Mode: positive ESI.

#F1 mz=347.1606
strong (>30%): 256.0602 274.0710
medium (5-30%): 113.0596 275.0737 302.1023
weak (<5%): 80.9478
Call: Neutral losses: C2H7N to 302.1023. By mass alone: 113.0596 C6H9O2+. Tentative formulas, best first: C18H23N2O5+ (score 0.14, explains 54%). Eluted at 291 s.

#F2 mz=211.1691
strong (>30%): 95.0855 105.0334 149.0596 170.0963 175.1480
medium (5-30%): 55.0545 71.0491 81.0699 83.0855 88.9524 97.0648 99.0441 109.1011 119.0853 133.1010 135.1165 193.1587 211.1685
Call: The ion is C13H23O2+. Eluted at 293 s.

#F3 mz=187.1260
strong (>30%): 67.0543 [C5H7+ loss of C4H12N2S] 81.0699 [C6H9+ loss of C3H10N2S] 88.0215 [C3H6NS+ loss of C6H13N] 95.0855 [C7H11+ loss of C2H8N2S] 109.1012 [C8H13+ loss of CH6N2S] 123.0804 151.0753 187.1267 [C9H19N2S+ precursor]
medium (5-30%): 71.0492 83.0855 [C6H11+ loss of C3H8N2S] 84.9597 105.0699 123.1167 [C9H15+ loss of H4N2S] 127.0386 141.0909 164.0299 169.0857 173.1171
Call: Ion formula probably C9H19N2S+. Eluted at 293 s.
Ranked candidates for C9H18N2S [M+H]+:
3-cyclohexyl-1,1-dimethylthiourea, CN(C)C(=S)NC1CCCCC1: 0.37
something else: 0.63

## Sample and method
Acquired on: Q Exactive
Sample: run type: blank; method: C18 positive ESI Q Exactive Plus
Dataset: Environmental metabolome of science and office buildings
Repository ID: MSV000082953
